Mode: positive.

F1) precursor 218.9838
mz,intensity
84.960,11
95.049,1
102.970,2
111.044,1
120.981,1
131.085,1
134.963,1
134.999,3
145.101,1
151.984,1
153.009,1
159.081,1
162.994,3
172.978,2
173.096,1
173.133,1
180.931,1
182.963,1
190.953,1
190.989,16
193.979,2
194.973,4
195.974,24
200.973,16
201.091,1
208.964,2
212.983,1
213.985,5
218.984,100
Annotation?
Reads as inorganic or metal-containing ion. Confidence 0.80. Elutes at 34 s.

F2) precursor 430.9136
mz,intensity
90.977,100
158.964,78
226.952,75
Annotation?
Probably not a sample metabolite as such: salt cluster ion, C6H6O12Na7+. Confidence 0.84. Elutes at 36 s.

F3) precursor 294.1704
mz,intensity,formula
84.081,1,C5H10N+
96.081,1,C6H10N+ loss of C10H14O4
101.060,1,C5H9O2+ loss of C11H15NO2
102.055,1,C4H8NO2+ loss of C12H16O2
111.044,1,C6H7O2+ loss of C10H17NO2
120.081,1,C8H10N+ loss of C8H14O4
124.076,1,C7H10NO+ loss of C9H14O3
129.055,1,C6H9O3+ loss of C10H15NO
136.076,1,C8H10NO+ loss of C8H14O3
138.055,1,C7H8NO2+ loss of C9H16O2
176.107,1,C11H14NO+ loss of C5H10O3
178.160,1,C12H20N+ loss of C4H4O4
190.086,1,C11H12NO2+ loss of C5H12O2
192.101,1,C11H14NO2+ loss of C5H10O2
208.134,1,C12H18NO2+ loss of C4H6O2
216.102,1,C13H14NO2+ loss of C3H10O2
230.118,1,C14H16NO2+ loss of C2H8O2
230.154,1,C15H20NO+ loss of CH2O2 + H2O
232.130,1,
234.111,1,
234.149,1,C14H20NO2+ loss of C2H4O2
236.165,1,C14H22NO2+ loss of C2H2O2
248.130,1,
248.166,1,
249.123,1,
250.180,1,C15H24NO2+ loss of CO2
258.112,1,
258.151,1,
262.145,1,
276.094,1,
276.126,3,
276.162,2,
276.197,2,
277.120,2,
277.156,1,
294.171,100,C16H24NO4+ (precursor)
Identity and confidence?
Composition C16H24NO4+; not identified further. A better scan would help confirm this. Confidence 0.97. Elutes at 40 s.

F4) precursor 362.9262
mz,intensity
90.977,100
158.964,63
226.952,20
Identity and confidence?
Reads as inorganic or metal-containing ion. Confidence 0.80. Elutes at 37 s.

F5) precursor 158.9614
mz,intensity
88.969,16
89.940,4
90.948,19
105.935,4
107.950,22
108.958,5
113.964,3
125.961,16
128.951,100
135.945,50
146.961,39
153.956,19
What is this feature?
Reads as inorganic or metal-containing ion. Confidence 0.80. Elutes at 30 s.

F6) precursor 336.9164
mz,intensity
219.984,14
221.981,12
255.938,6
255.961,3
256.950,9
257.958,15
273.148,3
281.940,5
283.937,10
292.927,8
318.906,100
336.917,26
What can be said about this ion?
Tentative composition C13H7Cl4O2+. The selected precursor is its M+2 isotope peak. Elutes at 9 s.

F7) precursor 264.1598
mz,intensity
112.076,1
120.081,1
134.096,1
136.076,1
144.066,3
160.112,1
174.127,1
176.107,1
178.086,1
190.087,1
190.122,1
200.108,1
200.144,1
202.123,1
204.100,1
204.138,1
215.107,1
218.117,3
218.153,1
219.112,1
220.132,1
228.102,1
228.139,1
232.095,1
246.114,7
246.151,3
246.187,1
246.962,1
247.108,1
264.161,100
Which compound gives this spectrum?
Composition C15H22NO3+; not identified further. Elutes at 40 s.

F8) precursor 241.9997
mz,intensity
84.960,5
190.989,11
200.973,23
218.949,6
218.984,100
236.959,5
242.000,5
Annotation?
Reads as inorganic or metal-containing ion. Confidence 0.80. Elutes at 34 s.

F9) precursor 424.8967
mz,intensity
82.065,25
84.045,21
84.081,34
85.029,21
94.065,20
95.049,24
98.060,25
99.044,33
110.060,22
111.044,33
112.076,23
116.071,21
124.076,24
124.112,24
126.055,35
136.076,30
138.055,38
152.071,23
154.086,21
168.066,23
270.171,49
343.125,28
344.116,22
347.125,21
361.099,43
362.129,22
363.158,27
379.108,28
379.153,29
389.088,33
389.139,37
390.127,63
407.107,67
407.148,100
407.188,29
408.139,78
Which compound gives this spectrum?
Reads as inorganic or metal-containing ion. A better scan would help confirm this. Confidence 0.78. Elutes at 39 s.

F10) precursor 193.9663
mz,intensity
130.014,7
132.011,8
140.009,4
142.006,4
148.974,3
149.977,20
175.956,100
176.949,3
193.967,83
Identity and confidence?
Probably not a sample metabolite as such: iron adduct ion, FeC7H6O3+. Confidence 0.83. Elutes at 15 s.

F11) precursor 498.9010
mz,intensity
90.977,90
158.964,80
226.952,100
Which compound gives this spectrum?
Probably not a sample metabolite as such: salt cluster ion, C7H3O10F6Na6+. Confidence 0.96. Elutes at 36 s.

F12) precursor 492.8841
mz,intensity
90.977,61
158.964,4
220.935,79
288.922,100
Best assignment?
Reads as inorganic or metal-containing ion. Confidence 0.80. Elutes at 37 s.

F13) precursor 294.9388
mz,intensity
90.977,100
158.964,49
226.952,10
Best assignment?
Reads as inorganic or metal-containing ion. Confidence 0.80. Elutes at 37 s.

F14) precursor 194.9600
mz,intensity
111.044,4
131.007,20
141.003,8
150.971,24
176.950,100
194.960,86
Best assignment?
Mass differences fit H2O to 176.950, CO2 to 150.971. Formula: undetermined. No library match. Elutes at 13 s.

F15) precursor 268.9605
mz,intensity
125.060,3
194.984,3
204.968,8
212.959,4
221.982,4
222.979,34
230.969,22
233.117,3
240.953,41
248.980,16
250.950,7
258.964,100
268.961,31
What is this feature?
Reads as inorganic or metal-containing ion. Confidence 0.80. Elutes at 34 s.

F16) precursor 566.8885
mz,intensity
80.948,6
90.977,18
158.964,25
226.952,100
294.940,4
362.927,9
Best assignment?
Reads as inorganic or metal-containing ion. Confidence 0.80. Elutes at 37 s.

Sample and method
Source given for the study: environmental samples
Acquired on: Q Exactive
Study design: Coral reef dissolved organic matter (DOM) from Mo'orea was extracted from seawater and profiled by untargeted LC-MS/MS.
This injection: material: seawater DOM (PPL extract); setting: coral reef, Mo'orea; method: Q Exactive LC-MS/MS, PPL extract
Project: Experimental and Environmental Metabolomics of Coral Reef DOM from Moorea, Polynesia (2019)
